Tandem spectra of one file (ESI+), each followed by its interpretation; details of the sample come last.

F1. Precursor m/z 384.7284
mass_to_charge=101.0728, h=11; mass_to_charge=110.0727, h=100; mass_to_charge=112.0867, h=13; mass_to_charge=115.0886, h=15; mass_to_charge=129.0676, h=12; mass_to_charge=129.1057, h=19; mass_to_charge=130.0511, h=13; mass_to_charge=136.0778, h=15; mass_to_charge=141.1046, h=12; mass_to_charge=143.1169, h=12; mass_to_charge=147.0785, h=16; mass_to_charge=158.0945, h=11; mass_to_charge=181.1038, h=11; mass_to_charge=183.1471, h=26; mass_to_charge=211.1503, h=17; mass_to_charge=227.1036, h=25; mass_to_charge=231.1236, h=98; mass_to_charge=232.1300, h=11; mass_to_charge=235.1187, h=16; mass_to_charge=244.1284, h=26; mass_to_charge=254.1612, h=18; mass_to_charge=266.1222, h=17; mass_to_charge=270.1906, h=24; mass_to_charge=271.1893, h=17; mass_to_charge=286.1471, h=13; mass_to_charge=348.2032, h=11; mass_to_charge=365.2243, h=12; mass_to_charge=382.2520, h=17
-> No annotation. Eluted at 3.1 min.

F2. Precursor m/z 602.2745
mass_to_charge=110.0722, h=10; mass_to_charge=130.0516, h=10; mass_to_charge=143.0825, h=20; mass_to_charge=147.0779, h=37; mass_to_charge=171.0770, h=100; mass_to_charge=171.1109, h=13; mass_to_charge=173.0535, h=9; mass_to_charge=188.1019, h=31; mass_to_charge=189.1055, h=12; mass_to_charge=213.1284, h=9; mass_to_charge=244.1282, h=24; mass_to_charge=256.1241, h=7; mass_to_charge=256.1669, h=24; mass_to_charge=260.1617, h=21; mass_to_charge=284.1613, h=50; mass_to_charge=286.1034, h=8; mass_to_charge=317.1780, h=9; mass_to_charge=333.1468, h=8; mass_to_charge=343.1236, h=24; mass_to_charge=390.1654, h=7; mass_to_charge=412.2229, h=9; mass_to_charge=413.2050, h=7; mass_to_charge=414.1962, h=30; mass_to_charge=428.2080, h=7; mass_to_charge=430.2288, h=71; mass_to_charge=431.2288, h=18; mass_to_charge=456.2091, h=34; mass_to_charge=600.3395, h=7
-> C24H40N7O11+; most likely C24H39N7O11 as [M+H]+. No structure assigned. Likely class: Carboxylic acids and derivatives. Eluted at 3.2 min.
Peak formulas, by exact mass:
- m/z 130.0516 C8H6N2+•
- m/z 147.0779 C8H9N3+•
- m/z 188.1019 C7H14N3O3+
- m/z 256.1241 C6H18N5O6+
- m/z 260.1617 C12H18N7+
- m/z 317.1780 C8H25N6O7+
- m/z 390.1654 C19H24N3O6+
- m/z 428.2080 C13H30N7O9+
- m/z 456.2091 C19H30N5O8+

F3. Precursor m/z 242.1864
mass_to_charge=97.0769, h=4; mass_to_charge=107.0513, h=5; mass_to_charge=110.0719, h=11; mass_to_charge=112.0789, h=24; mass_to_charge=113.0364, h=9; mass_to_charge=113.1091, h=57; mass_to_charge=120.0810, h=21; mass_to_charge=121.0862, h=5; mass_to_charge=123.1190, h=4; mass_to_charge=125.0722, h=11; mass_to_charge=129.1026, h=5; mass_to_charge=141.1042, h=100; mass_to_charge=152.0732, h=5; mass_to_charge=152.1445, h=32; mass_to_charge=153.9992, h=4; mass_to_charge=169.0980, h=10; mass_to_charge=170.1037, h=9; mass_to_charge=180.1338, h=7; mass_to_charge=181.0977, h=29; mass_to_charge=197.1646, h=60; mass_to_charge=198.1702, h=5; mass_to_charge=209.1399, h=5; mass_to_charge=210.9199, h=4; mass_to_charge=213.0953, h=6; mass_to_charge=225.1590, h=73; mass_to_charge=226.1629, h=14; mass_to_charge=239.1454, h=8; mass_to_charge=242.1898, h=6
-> Precursor loses NH3 to 225.1590, CH3NO to 197.1646. Low-mass fragments fit 129.1026 C6H13N2O+, 120.0810 C8H10N+. Eluted at 3.2 min.

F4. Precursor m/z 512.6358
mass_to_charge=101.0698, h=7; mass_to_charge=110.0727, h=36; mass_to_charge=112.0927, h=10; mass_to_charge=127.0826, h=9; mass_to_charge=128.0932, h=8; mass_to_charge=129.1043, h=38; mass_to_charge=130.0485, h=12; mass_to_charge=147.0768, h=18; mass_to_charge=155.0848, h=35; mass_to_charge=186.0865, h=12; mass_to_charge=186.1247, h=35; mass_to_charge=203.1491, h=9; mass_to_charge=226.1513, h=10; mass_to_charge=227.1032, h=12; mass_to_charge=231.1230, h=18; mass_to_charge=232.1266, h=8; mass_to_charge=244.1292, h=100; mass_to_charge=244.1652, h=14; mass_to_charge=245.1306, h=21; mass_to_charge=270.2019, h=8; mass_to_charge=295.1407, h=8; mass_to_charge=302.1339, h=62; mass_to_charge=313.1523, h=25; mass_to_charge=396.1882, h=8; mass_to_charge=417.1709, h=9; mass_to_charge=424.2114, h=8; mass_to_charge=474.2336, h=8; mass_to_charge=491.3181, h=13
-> Low-mass fragments fit 155.0848 C12H11+, 101.0698 C4H9N2O+. Eluted at 3.2 min.

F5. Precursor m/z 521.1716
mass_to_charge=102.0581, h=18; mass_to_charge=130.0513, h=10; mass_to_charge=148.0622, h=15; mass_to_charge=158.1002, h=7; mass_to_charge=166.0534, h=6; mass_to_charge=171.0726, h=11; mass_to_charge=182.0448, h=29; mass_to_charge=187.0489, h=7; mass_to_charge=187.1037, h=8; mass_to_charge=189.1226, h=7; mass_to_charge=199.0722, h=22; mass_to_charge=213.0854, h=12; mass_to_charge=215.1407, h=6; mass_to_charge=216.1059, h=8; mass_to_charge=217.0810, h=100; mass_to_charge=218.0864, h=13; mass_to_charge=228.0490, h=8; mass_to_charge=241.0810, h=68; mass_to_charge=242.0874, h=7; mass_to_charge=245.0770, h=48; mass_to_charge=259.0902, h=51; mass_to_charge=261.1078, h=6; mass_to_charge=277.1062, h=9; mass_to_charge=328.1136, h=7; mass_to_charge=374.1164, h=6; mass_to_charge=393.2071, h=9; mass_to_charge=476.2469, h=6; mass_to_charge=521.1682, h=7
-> C19H29N4O13+; most likely C19H28N4O13 as [M+H]+. No structure assigned. Eluted at 3.2 min.
Peak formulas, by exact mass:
- m/z 148.0622 C8H8N2O+•
- m/z 182.0448 C8H8NO4+
- m/z 187.0489 C10H7N2O2+
- m/z 189.1226 C8H17N2O3+
- m/z 199.0722 C11H9N3O+•
- m/z 213.0854 C9H13N2O4+
- m/z 217.0810 C8H13N2O5+
- m/z 228.0490 C9H10NO6+
- m/z 241.0810 C10H13N2O5+
- m/z 242.0874 C7H16NO8+
- m/z 245.0770 C9H13N2O6+
- m/z 259.0902 C10H15N2O6+
- m/z 261.1078 C10H17N2O6+
- m/z 328.1136 C13H18N3O7+
- m/z 374.1164 C14H20N3O9+
- m/z 521.1682 C19H29N4O13+ precursor
Ranked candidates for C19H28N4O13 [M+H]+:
- NC(CC(=O)O)C(=O)NC(CCC(=O)O)C(=O)NC(CCC(=O)O)C(=O)NC(CCC(=O)O)C(=O)O (in silico) 0.09
- NC(CC(=O)O)C(=O)NC(CCC(=O)O)C(=O)NC(CCC(=O)NC(CCC(=O)O)C(=O)O)C(=O)O (in silico) 0.03
- something else 0.88

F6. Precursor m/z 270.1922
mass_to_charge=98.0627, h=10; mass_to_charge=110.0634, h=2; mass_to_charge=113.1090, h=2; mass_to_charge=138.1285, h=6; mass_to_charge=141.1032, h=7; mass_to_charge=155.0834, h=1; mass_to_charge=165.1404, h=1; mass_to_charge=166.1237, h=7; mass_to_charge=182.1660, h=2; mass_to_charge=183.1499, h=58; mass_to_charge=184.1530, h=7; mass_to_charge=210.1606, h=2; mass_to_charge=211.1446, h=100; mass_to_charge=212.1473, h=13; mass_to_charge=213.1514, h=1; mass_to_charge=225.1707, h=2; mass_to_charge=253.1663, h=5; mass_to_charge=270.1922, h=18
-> C12H24N5O2+; most likely C12H23N5O2 as [M+H]+. No structure assigned. This scan alone may not settle the call. Eluted at 3.2 min.
Peak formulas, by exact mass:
- m/z 211.1446 C11H19N2O2+ (CH5N3 lost)
- m/z 253.1663 C12H21N4O2+ (NH3 lost)
- m/z 270.1922 C12H24N5O2+ precursor
Ranked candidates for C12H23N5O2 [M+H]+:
- cyclo(L-Leu-Arg), CC(C)CC1NC(=O)C(CCCNC(=N)N)NC1=O 0.33
- CCC(C)C1NC(=O)C(CCCNC(=N)N)NC1=O (in silico) 0.07
- something else 0.60

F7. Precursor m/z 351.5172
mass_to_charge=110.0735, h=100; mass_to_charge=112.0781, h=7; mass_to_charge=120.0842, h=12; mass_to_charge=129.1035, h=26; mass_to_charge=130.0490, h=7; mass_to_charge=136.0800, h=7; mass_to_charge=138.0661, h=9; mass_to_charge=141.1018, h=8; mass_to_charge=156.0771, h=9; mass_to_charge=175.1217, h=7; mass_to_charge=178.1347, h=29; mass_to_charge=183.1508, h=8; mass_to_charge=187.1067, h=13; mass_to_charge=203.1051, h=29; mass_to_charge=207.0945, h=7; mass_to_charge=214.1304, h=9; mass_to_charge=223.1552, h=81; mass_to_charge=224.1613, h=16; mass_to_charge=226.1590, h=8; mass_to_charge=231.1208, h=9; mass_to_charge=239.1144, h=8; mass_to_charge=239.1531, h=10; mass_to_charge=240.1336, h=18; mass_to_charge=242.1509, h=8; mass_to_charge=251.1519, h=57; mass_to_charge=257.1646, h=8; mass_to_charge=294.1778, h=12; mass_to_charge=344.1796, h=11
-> Low-mass fragments fit 130.0490 C5H8NO3+. Eluted at 3.3 min.

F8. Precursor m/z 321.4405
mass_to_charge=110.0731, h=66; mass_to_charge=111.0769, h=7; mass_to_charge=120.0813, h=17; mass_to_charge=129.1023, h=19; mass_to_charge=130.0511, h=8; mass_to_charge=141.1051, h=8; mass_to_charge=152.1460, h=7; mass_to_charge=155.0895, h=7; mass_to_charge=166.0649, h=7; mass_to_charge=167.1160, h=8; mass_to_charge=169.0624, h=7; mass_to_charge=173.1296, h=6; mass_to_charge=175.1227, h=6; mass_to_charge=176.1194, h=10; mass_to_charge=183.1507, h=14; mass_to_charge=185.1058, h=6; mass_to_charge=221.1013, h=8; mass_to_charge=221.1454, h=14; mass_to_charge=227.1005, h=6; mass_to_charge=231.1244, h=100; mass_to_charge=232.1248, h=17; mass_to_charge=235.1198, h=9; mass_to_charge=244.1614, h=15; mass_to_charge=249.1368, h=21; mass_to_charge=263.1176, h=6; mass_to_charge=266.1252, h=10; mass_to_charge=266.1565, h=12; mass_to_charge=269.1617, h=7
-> Low-mass fragments fit 120.0813 C8H10N+. Eluted at 3.3 min.

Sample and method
Source: Staphylococcus aureus
Instrument: maXis
Strain: JE2
Method: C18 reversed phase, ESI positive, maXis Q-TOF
Medium: BHI liquid medium
Treatment: monoculture
Setting: anaerobic culture
Material: culture supernatant XAD16 extract
Data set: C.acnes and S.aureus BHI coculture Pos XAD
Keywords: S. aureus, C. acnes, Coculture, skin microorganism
